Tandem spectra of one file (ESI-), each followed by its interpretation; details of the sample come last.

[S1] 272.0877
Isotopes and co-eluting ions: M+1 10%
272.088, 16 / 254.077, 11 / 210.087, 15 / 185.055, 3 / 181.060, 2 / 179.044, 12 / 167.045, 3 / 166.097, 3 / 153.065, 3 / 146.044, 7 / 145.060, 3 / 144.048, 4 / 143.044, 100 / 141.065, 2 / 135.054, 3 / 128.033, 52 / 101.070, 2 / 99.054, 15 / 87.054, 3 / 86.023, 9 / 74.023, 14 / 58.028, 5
Losses from the precursor: H2O to 254.077, C5H7NO3 to 143.044. No confident formula. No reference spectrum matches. Eluted at 113 s. Energy setting: 30.

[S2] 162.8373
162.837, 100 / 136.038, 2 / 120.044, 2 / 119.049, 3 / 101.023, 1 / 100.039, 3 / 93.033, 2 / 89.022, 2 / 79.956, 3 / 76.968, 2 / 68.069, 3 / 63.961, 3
Reads as inorganic or metal-containing ion. A better scan would help confirm this. Eluted at 111 s. Energy setting: 30.

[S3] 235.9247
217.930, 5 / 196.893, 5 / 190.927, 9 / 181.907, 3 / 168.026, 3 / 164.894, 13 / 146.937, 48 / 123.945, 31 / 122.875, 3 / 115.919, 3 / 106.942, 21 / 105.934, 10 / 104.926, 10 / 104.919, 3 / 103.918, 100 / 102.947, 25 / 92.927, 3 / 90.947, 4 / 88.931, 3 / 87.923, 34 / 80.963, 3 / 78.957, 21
Reads as inorganic or metal-containing ion. Eluted at 110 s. Energy setting: 30.

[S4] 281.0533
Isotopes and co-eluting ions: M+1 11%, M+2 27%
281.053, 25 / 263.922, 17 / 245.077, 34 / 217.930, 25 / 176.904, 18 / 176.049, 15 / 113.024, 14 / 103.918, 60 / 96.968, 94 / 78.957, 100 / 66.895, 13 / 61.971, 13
Reads as inorganic or metal-containing ion. Eluted at 114 s. Energy setting: 30.

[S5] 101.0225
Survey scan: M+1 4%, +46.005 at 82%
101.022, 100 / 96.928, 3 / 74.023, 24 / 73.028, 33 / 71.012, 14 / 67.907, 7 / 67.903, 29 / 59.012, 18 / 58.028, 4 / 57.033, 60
Losses from the precursor: CO to 73.028, CH2O to 71.012, C2H2O to 59.012, CO2 to 57.033. No confident formula. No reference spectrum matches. Eluted at 114 s. Energy setting: 30.

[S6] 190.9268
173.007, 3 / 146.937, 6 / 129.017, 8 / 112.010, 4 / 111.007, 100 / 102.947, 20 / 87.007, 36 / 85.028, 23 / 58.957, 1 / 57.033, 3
Reads as inorganic or metal-containing ion. The spectrum may be mixed. Eluted at 111 s. Energy setting: 30.

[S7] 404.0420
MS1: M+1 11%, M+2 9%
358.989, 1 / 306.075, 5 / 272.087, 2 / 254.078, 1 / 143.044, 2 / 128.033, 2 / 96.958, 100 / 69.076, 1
Formula candidates: C19H15FNO4S2- 0.71. Top candidate: [M-H]- of C19H16FNO4S2. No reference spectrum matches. Eluted at 115 s. Energy setting: 30.

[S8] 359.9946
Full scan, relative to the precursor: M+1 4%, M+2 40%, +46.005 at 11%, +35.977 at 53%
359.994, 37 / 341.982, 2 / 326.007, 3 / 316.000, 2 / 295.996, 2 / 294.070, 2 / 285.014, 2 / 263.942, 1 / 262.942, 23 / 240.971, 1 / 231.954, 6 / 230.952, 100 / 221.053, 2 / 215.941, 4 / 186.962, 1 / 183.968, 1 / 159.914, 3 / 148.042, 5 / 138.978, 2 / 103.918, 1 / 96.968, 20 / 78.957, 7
Reads as inorganic or metal-containing ion. Eluted at 110 s. Energy setting: 30.

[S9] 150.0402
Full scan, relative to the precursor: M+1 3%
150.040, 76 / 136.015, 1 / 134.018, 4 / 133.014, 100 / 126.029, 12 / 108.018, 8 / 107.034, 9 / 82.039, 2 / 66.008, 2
Losses from the precursor: NH3 to 133.014. No confident formula. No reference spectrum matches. Eluted at 114 s. Energy setting: 30.

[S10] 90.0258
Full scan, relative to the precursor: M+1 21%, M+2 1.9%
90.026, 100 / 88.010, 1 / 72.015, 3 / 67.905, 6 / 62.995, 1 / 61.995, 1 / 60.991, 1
Losses from the precursor: H2O to 72.015, C2H4 to 61.995. No confident formula. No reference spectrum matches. Eluted at 115 s. Energy setting: 30.

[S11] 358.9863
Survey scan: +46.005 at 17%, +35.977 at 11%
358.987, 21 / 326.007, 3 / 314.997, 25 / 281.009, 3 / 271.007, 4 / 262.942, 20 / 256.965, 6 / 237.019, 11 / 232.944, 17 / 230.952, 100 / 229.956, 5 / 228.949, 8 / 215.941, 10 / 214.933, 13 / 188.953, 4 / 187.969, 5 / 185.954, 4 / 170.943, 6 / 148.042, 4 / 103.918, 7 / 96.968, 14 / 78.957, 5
Reads as inorganic or metal-containing ion. Eluted at 111 s. Energy setting: 30.

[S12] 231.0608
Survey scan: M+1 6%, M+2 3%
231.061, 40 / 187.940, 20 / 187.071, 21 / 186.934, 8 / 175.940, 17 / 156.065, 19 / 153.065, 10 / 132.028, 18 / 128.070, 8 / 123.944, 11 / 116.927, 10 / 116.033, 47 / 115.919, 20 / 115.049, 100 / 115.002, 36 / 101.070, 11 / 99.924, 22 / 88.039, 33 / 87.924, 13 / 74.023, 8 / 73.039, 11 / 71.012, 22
Losses from the precursor: CO2 to 187.071. Peaks explained: 187.071 C7H11N2O4-, 156.065 C7H10NO3-. Best ion formula, uncertain: C8H11N2O6-. Eluted at 114 s. Energy setting: 30.

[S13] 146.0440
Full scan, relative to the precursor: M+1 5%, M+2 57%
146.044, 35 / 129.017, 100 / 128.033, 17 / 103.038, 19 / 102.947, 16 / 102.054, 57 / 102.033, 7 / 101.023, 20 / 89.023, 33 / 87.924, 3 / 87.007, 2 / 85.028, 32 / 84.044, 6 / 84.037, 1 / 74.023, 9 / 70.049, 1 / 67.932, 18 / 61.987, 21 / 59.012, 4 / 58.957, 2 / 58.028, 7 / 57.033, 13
Losses from the precursor: NH3 to 129.017, HNCO to 103.038, CO2 to 102.054, CH3NO to 101.023. No confident formula. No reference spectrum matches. Eluted at 113 s. Energy setting: 30.

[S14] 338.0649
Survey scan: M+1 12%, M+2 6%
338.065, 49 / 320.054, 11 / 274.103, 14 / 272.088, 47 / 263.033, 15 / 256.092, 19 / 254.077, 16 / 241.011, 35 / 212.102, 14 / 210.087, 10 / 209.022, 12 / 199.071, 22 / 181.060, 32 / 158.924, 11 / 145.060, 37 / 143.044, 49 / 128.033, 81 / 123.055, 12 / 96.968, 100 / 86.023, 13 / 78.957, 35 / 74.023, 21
Losses from the precursor: H2O to 320.054, C2H5NO2 to 263.033, C5H7NO3 to 209.022. Composition C10H16N3O8S-; not identified further. A better scan would help confirm this. Eluted at 112 s. Energy setting: 30.

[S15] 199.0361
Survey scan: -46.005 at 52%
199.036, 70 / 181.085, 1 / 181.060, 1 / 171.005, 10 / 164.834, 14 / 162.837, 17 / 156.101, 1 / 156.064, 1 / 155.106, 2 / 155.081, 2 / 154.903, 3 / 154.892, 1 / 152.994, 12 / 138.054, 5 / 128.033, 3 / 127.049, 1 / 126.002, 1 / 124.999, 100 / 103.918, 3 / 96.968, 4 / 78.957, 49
Losses from the precursor: C2H4 to 171.005, C2H6O to 152.994. No confident formula. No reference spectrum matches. Eluted at 111 s. Energy setting: 30.

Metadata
Source: Homo sapiens
Preparation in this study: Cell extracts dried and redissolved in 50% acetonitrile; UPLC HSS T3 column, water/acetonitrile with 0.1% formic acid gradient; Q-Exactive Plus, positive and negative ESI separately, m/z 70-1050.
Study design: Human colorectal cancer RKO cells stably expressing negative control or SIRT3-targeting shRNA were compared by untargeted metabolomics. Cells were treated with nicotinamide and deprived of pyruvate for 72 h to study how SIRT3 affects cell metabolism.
Strain: RKO
Treatment: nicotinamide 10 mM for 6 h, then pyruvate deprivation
Material: colorectal cancer cells
Method: negative mode, HSS T3 reversed phase
Genotype: SIRT3 knockdown (shSIRT3)
Time: 72 h pyruvate deprivation
Study: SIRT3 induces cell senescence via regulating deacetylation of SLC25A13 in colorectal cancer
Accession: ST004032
